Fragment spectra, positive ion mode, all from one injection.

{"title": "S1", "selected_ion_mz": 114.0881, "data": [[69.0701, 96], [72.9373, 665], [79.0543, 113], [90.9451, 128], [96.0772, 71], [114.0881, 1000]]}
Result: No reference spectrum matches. No formula scored well. Mass differences fit H2O to 96.0772. Retention 2.0 min.

{"title": "S2", "selected_ion_mz": 226.1550, "charge_state": "1+", "data": [[70.0653, 173, "C4H8N+"], [84.0796, 171, "C5H10N+"], [125.0692, 359], [154.0737, 60], [181.1335, 74, "C10H17N2O+"], [209.1285, 1000, "C11H17N2O2+"], [226.1550, 655, "C11H20N3O2+ precursor"]]}
Result: Likely formula C11H19N3O2 ([M+H]+, ion C11H20N3O2+). Class: Carboxylic acids and derivatives. Confidence 0.83. Retention 2.0 min.
Candidates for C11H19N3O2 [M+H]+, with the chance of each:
  NCCCCC1NC(=O)C2CCCN2C1=O: 0.30
  not listed: 0.70

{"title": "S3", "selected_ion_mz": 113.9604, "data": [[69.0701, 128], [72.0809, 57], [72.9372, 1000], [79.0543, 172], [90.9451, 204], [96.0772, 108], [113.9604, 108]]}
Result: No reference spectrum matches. No formula scored well. Retention 2.0 min.

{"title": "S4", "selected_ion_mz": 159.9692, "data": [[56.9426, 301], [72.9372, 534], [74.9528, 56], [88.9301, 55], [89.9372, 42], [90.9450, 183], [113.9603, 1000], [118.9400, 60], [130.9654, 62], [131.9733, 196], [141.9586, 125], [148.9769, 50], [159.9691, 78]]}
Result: Likely inorganic or metal-containing ion. Confidence 0.80. Retention 2.0 min.

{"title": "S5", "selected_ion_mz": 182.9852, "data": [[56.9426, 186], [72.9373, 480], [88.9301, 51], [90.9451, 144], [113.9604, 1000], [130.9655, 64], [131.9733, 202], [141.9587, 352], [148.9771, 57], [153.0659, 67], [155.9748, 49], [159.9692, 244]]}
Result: Likely inorganic or metal-containing ion. Confidence 0.80. Retention 2.0 min.

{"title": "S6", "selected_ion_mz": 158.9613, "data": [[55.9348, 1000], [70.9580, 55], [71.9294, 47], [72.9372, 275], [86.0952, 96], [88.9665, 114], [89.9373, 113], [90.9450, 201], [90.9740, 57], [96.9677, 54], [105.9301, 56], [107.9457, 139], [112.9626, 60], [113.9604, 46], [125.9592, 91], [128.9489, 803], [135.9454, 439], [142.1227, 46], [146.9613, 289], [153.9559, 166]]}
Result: Likely inorganic or metal-containing ion. Confidence 0.80. Retention 2.0 min.

{"title": "S7", "selected_ion_mz": 198.1600, "charge_state": "1+", "data": [[72.0445, 37, "C3H6NO+"], [72.0809, 95, "C4H10N+"], [85.0748, 336, "C4H9N2+"], [114.0880, 185], [198.1601, 1000, "C10H20N3O+ precursor"]]}
Result: Best ion formula, uncertain: C10H20N3O+. This ion alone may not settle the call. Confidence 0.83. Retention 2.1 min.

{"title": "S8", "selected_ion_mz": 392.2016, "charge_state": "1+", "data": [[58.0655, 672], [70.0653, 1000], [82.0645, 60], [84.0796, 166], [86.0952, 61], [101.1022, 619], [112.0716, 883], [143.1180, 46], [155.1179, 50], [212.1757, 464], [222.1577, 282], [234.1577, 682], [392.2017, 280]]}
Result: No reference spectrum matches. No formula scored well. Low-mass fragments fit 82.0645 C5H8N+, 70.0653 C4H8N+. Often a marker: 70.0653 (proline immonium); isomers are possible. Retention 2.1 min.

{"title": "S9", "selected_ion_mz": 188.1758, "charge_state": "1+", "data": [[58.0655, 157, "C3H8N+"], [72.0446, 63, "C3H6NO+"], [72.0809, 571, "C4H10N+"], [84.0796, 60, "C5H10N+"], [100.0713, 382], [112.1080, 146], [113.1033, 25], [114.0881, 504], [115.0833, 45], [117.0988, 52], [131.1170, 59, "C6H15N2O+"], [156.1133, 32], [171.1128, 66], [171.1492, 554, "C9H19N2O+"], [188.1758, 1000, "C9H22N3O+ precursor"]]}
Result: Best ion formula, uncertain: C9H22N3O+. This spectrum alone may not be enough to confirm it. Confidence 0.73. Retention 2.1 min.

{"title": "S10", "selected_ion_mz": 221.1536, "charge_state": "1+", "data": [[55.0546, 157, "C4H7+"], [57.0702, 399, "C4H9+"], [69.0701, 236, "C5H9+"], [79.0542, 100, "C6H7+"], [81.0693, 180, "C6H9+"], [83.0849, 369, "C6H11+"], [90.9740, 628], [93.0665, 123], [105.0653, 111], [107.0808, 273], [109.0608, 188], [109.0972, 380], [111.0764, 896], [119.0829, 229], [121.0621, 624], [121.0985, 154], [123.0777, 146], [133.1002, 239, "C10H13+"], [134.1080, 143, "C10H14+•"], [135.0795, 224, "C9H11O+"], [137.0961, 381, "C9H13O+"], [151.1117, 141, "C10H15O+"], [153.0910, 487, "C9H13O2+"], [165.0910, 405, "C10H13O2+"], [175.1481, 552, "C13H19+"], [193.1587, 787, "C13H21O+"], [203.1429, 149, "C14H19O+"], [221.1534, 1000, "C14H21O2+ precursor"]]}
Result: Likely formula C14H20O2 ([M+H]+, ion C14H21O2+). Confidence 0.78. Retention 2.1 min.
Candidates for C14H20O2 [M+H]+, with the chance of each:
  2,6-Di-tert-butyl-1,4-benzoquinone, CC(C)(C)C1=CC(=O)C=C(C(C)(C)C)C1=O: 0.22
  3,5-Di-tert-butyl-o-benzoquinone, CC(C)(C)C1=CC(=O)C(=O)C(C(C)(C)C)=C1: 0.07
  CC(C)(C)C1=CC(=O)C(C(C)(C)C)=CC1=O: 0.05
  not listed: 0.66

{"title": "S11", "selected_ion_mz": 226.1550, "charge_state": "1+", "data": [[70.0653, 181, "C4H8N+"], [84.0796, 178, "C5H10N+"], [125.0691, 384], [154.0736, 48], [181.1335, 88, "C10H17N2O+"], [209.1284, 1000, "C11H17N2O2+"], [226.1549, 697, "C11H20N3O2+ precursor"]]}
Result: Likely formula C11H19N3O2 ([M+H]+, ion C11H20N3O2+). Class: Carboxylic acids and derivatives. Confidence 0.83. Retention 2.1 min.
Candidates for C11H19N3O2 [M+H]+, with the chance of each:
  NCCCCC1NC(=O)C2CCCN2C1=O: 0.30
  not listed: 0.70

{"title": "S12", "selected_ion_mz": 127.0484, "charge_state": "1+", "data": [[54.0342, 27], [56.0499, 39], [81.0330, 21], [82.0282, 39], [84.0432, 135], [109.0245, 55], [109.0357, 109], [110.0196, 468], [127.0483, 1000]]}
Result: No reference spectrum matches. No formula scored well. Mass differences fit HNCO to 84.0432. Low-mass fragments fit 82.0282 C4H4NO+. Retention 2.1 min.

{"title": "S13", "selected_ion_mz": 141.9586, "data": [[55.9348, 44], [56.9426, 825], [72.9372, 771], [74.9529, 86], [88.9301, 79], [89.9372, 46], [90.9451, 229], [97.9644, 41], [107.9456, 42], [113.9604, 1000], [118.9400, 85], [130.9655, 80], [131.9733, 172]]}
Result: Likely inorganic or metal-containing ion. Confidence 0.80. Retention 2.1 min.

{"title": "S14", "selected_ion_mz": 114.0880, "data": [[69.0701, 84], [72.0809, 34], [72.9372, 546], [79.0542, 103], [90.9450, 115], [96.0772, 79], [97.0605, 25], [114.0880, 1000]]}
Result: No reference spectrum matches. No formula scored well. Mass differences fit H2O to 96.0772. Retention 2.1 min.

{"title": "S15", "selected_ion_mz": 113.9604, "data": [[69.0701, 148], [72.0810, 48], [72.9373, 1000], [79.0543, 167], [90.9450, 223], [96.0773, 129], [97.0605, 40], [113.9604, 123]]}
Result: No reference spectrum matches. No formula scored well. Retention 2.1 min.

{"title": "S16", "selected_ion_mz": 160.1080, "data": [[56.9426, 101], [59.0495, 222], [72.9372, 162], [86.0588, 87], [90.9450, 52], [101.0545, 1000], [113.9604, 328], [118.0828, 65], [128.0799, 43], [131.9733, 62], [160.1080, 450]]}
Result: Composition C6H14N3O2+; not identified further. This scan alone may not settle the call. Some main peaks are unassigned, so the spectrum may be mixed. Retention 2.1 min.

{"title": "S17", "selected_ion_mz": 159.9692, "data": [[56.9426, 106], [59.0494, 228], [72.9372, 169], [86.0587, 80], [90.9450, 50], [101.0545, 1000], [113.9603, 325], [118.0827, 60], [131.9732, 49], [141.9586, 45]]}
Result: Likely inorganic or metal-containing ion. Confidence 0.80. Retention 2.1 min.

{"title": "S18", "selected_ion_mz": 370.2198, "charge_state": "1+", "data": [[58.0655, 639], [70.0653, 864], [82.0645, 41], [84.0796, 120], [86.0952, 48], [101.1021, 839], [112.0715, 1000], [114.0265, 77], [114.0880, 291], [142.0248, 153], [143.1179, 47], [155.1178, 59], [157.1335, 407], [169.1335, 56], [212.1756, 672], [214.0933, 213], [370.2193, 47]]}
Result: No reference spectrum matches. No formula scored well. Low-mass fragments fit 155.1178 C8H15N2O+, 70.0653 C4H8N+. Often a marker: 70.0653 (proline immonium); isomers are possible. Retention 2.1 min.

{"title": "S19", "selected_ion_mz": 288.1917, "data": [[72.0809, 41, "C4H10N+"], [84.0432, 32, "C4H6NO+"], [100.0713, 165], [101.0181, 35], [112.0352, 108], [114.0880, 106], [140.0706, 243, "C7H10NO2+"], [158.0812, 720, "C7H12NO3+"], [270.1811, 72, "C13H24N3O3+"], [288.1917, 1000, "C13H26N3O4+ precursor"]]}
Result: Tentatively N1-succinyl,N8-acetylspermidine, CC(=O)NCCCCNCCCNC(=O)CCC(=O)O (C13H25N3O4, [M+H]+). Confidence 0.60. Retention 2.1 min.
Candidates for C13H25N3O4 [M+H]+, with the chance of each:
  N1-succinyl,N8-acetylspermidine, CC(=O)NCCCCNCCCNC(=O)CCC(=O)O: 0.60
  N1-acetyl,N8-succinylspermidine, CC(=O)NCCCNCCCCNC(=O)CCC(=O)O: 0.10
  not listed: 0.30

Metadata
Source: Caenorhabditis elegans
Instrument: Q Exactive HF
Method: positive ion mode
Material: spent medium (exo-metabolome)
Genotype: cest-33 mutant
Project: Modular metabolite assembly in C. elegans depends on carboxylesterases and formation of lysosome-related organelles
